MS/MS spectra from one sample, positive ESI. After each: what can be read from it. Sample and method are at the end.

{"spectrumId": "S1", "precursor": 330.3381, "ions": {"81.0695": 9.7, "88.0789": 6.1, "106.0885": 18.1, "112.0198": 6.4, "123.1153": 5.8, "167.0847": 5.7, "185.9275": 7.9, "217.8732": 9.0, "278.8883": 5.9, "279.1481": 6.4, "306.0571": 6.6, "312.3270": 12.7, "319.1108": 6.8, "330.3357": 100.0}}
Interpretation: Tentative composition C20H44NO2+. A better scan would help confirm this. Eluted at 347 s.

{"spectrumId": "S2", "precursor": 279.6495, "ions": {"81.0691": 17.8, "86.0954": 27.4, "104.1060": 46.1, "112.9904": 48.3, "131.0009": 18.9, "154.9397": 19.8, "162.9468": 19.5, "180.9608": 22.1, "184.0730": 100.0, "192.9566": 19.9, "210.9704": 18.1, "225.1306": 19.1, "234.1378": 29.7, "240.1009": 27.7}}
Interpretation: Unknown. Eluted at 363 s.

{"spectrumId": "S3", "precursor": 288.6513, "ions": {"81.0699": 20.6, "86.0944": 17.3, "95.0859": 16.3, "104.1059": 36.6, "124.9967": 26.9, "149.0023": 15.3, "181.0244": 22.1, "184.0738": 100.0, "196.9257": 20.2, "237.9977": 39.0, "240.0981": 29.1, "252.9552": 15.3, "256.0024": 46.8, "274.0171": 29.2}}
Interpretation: Low-mass fragments fit 81.0699 C6H9+. Eluted at 364 s.

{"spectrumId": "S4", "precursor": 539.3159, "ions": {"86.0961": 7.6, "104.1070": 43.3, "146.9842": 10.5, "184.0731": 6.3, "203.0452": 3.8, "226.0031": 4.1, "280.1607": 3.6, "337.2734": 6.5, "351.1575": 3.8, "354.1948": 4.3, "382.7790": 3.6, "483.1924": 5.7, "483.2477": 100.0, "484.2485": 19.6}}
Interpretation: Low-mass fragments fit 104.1070 C5H14NO+, 86.0961 C5H12N+. Often a marker: 104.1070 (choline); isomers are possible. Eluted at 365 s.

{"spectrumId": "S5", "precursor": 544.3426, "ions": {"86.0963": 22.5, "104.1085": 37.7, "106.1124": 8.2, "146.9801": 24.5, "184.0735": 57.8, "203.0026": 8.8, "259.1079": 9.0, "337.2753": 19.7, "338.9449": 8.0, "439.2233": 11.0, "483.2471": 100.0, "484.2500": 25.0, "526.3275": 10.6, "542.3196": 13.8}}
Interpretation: Tentative composition C28H51NO7P+. A better scan would help confirm this. Some main peaks are unassigned, so the spectrum may be mixed. Eluted at 366 s.

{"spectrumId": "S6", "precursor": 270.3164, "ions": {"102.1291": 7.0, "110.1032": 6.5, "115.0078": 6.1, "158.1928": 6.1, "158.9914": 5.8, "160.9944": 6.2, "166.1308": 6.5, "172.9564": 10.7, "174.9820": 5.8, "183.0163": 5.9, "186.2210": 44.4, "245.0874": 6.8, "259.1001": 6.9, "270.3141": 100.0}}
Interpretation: Tentative composition C18H40N+. Eluted at 370 s.

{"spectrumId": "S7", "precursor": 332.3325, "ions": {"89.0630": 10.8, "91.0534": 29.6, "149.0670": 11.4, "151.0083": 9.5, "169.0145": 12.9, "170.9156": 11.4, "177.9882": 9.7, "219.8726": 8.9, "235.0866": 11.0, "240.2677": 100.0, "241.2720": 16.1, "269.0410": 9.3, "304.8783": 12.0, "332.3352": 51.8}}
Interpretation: Low-mass fragments fit 91.0534 C7H7+. Often a marker: 91.0534 (benzyl or tropylium); isomers are possible. Ranked ion formulas (unconfirmed): C23H42N+ 0.08. Eluted at 372 s.

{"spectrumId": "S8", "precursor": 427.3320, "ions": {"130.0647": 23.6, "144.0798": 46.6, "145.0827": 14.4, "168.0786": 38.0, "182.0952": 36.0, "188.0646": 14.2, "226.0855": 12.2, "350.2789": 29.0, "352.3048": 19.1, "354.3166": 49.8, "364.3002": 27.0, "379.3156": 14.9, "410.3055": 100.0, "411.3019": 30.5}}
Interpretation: Tentative composition C27H43N2O2+. Eluted at 387 s.

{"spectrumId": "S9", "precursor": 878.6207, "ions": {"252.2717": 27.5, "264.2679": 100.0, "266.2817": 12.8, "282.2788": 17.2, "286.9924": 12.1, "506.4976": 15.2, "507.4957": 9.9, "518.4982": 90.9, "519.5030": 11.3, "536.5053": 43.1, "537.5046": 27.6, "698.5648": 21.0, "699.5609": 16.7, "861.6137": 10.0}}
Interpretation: Composition C46H88NO14+; not identified further. A better scan would help confirm this. Eluted at 388 s.

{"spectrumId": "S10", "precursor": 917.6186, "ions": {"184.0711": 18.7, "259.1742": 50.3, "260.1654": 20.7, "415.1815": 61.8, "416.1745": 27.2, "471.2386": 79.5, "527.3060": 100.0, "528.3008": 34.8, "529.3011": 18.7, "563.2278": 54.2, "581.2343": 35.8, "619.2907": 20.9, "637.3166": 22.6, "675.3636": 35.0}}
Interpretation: Tentative composition C56H85O10+. A better scan would help confirm this. Eluted at 390 s.

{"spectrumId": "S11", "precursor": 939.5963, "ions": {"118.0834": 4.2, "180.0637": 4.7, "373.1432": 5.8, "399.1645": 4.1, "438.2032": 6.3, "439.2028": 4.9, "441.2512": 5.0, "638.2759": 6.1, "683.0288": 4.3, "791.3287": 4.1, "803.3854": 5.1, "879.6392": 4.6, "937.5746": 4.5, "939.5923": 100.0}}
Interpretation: Tentative composition C56H84NaO10+. This ion alone may not settle the call. Eluted at 391 s.

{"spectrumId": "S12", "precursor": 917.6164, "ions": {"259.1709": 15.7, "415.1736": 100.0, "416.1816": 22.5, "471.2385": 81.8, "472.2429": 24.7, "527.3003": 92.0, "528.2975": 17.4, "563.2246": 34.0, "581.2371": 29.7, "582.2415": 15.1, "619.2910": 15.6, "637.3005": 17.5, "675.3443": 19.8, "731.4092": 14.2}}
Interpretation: Tentatively CC(C)(C)c1cc(CCC(=O)OCC(CO)(COC(=O)CCc2cc(C(C)(C)C)c(O)c(C(C)(C)C)c2)COC(=O)CCc2cc(C(C)(C)C)c(O)c(C(C)(C)C)c2)cc(C(C)(C)C)c1O (C56H84O10, [M+H]+). A better scan would help confirm this. Confidence 0.55. Eluted at 393 s.
Structure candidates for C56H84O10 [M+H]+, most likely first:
CC(C)(C)c1cc(CCC(=O)OCC(CO)(COC(=O)CCc2cc(C(C)(C)C)c(O)c(C(C)(C)C)c2)COC(=O)CCc2cc(C(C)(C)C)c(O)c(C(C)(C)C)c2)cc(C(C)(C)C)c1O (0.55)
none of these (0.45)
Annotated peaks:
415.1736 C23H27O7+
416.1816 C23H28O7+•
471.2385 C27H35O7+
527.3003 C31H43O7+
563.2246 C32H35O9+
581.2371 C32H37O10+
619.2910 C36H43O9+
637.3005 C36H45O10+

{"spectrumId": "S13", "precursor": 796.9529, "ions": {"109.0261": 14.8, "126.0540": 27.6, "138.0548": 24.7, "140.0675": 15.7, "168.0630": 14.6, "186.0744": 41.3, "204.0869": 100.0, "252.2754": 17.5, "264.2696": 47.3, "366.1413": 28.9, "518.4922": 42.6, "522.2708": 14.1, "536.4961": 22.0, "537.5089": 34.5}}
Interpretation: Low-mass fragments fit 138.0548 C7H8NO2+. Eluted at 393 s.

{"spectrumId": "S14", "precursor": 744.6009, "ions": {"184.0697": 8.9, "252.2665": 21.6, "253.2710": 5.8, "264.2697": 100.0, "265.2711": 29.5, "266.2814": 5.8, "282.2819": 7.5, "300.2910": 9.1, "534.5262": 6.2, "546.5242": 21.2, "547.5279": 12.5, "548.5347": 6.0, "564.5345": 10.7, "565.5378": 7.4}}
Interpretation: Composition C42H82NO9+; not identified further. A better scan would help confirm this. Eluted at 397 s.

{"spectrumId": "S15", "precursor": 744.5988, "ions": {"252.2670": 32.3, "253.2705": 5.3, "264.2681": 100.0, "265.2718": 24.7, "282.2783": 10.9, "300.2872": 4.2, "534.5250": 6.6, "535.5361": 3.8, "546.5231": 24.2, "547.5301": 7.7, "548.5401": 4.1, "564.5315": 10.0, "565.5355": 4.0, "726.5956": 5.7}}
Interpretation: A weak lead: HexCer 36:1;O3, C42H81NO9, [M+H]+. Confidence 0.60. Eluted at 401 s.
Annotated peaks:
252.2670 C17H34N+
264.2681 C18H34N+
282.2783 C18H36NO+
534.5250 C35H68NO2+
546.5231 C36H68NO2+
548.5401 C36H70NO2+
564.5315 C36H70NO3+

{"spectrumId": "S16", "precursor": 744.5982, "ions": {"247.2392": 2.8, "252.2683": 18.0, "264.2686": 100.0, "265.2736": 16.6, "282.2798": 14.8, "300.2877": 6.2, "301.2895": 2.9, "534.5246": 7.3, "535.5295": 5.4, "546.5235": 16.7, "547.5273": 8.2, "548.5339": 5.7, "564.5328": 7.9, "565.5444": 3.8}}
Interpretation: A weak lead: HexCer 36:1;O3, C42H81NO9, [M+H]+. Confidence 0.60. Eluted at 402 s.
Annotated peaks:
252.2683 C17H34N+
264.2686 C18H34N+
300.2877 C18H38NO2+
534.5246 C35H68NO2+
546.5235 C36H68NO2+
564.5328 C36H70NO3+

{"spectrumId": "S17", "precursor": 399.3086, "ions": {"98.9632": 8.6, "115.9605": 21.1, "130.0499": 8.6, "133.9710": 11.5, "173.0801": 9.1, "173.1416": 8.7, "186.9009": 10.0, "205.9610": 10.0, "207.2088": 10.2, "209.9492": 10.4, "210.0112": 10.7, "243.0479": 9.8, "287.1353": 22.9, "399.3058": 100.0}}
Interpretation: Low-mass fragments fit 130.0499 C5H8NO3+. Eluted at 406 s.

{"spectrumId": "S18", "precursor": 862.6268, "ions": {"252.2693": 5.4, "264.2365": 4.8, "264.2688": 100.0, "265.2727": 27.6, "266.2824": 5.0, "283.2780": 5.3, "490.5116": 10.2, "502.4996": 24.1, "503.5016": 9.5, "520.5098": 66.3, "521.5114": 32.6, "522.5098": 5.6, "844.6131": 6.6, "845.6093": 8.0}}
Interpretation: A weak lead: Hex2Cer 34:1;O2, C46H87NO13, [M+H]+. Confidence 0.59. Eluted at 407 s.
Annotated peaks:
264.2688 C18H34N+
266.2824 C18H36N+
520.5098 C34H66NO2+
844.6131 C46H86NO12+ loss of H2O

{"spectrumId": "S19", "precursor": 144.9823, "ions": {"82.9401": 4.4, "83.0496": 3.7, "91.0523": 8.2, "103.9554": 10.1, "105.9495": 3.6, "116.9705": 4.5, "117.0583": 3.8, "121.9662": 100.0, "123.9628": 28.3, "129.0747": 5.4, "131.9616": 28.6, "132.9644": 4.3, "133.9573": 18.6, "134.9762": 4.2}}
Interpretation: Likely inorganic or metal-containing ion. Confidence 0.80. Eluted at 408 s.

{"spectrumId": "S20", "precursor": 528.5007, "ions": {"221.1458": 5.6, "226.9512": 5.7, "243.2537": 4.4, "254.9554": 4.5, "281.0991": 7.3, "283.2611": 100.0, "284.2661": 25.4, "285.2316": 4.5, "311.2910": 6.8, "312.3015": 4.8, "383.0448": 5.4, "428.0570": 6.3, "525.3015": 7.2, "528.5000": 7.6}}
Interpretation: Tentative composition C32H66NO4+. A better scan would help confirm this. Eluted at 409 s.

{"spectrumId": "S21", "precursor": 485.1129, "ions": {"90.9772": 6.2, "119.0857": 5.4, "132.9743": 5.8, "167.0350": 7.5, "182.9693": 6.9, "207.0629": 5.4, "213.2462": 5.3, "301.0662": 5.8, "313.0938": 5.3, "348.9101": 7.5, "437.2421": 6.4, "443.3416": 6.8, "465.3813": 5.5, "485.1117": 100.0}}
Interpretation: Tentative composition C23H21F3N2NaO3S+. This ion alone may not settle the call. Eluted at 410 s.

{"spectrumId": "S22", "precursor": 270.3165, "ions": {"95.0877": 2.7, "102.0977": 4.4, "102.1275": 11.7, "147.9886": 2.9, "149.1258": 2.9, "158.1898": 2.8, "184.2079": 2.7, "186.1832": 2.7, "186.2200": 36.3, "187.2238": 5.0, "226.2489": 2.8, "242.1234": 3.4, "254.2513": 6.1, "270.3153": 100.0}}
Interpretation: Composition C18H40N+; not identified further. A better scan would help confirm this. Eluted at 412 s.

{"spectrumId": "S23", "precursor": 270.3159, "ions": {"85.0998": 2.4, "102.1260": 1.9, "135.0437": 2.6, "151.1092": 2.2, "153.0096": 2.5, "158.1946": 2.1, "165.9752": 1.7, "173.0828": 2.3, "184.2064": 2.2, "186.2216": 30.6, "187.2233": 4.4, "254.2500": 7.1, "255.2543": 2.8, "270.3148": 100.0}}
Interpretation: Composition C18H40N+; not identified further. Likely class: Organonitrogen compounds. A better scan would help confirm this. Confidence 0.98. Eluted at 413 s.
Annotated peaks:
184.2064 C12H26N+ loss of C6H14
186.2216 C12H28N+ loss of C6H12
270.3148 C18H40N+ precursor

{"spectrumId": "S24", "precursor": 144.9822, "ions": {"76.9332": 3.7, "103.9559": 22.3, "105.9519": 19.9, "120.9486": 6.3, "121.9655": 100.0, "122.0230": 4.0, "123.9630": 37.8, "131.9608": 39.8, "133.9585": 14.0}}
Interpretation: Likely inorganic or metal-containing ion. Confidence 0.80. Eluted at 414 s.

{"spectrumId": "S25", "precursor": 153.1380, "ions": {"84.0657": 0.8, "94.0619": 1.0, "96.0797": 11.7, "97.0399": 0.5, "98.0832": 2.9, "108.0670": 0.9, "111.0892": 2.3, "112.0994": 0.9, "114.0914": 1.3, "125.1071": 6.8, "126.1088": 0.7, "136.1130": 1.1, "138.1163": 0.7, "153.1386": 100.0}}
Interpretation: Composition C9H17N2+; not identified further. A better scan would help confirm this. Confidence 0.95. Eluted at 415 s.
Annotated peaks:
96.0797 C6H10N+ loss of C3H7N
125.1071 C7H13N2+ loss of C2H4
153.1386 C9H17N2+ precursor

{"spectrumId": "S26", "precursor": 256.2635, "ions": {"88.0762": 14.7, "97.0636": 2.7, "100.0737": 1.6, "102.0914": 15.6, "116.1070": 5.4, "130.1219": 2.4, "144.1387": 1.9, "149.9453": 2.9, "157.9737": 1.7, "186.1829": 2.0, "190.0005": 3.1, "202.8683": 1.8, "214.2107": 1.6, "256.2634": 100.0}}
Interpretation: Likely formula C16H33NO ([M+H]+, ion C16H34NO+). Confidence 0.90. Eluted at 416 s.
Annotated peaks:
88.0762 C4H10NO+
97.0636 C6H9O+
102.0914 C5H12NO+
116.1070 C6H14NO+
130.1219 C7H16NO+
144.1387 C8H18NO+
256.2634 C16H34NO+ precursor

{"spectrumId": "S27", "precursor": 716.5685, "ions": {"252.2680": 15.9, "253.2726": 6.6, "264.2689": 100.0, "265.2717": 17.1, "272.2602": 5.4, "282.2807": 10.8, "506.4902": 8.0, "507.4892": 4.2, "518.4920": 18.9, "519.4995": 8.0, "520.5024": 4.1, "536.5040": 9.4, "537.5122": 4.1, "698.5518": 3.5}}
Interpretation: Probably HexCer 34:1;O3, C40H77NO9, as [M+H]+. Confidence 0.70. Eluted at 416 s.
Annotated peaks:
252.2680 C17H34N+
264.2689 C18H34N+
506.4902 C33H64NO2+
507.4892 C37H63+
518.4920 C34H64NO2+
536.5040 C34H66NO3+

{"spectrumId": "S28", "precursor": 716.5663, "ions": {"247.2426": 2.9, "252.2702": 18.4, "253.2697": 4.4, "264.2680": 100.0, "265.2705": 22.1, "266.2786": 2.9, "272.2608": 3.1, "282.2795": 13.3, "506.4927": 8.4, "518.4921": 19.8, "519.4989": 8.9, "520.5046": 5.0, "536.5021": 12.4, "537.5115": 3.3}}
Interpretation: Probably HexCer 34:1;O3, C40H77NO9, as [M+H]+. Confidence 0.72. Eluted at 417 s.
Annotated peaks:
264.2680 C18H34N+
282.2795 C18H36NO+
506.4927 C33H64NO2+
518.4921 C34H64NO2+
536.5021 C34H66NO3+

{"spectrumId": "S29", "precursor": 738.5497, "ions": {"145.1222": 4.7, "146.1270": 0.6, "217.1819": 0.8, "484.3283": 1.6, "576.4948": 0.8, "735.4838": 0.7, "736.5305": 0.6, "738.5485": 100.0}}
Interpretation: Probably HexCer 34:1;O3, C40H77NO9, as [M+Na]+. Confidence 0.82. Eluted at 418 s.
Annotated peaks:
145.1222 C8H17O2+
217.1819 C15H23N+•
576.4948 C34H67NNaO4+
738.5485 C40H77NNaO9+ precursor

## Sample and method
Mass spectrometer: maXis
Run details: extract: methanol; time: 72 h anaerobic incubation; run type: medium control; method: polar C18 reverse phase, positive ESI, maXis Q-ToF
Dataset: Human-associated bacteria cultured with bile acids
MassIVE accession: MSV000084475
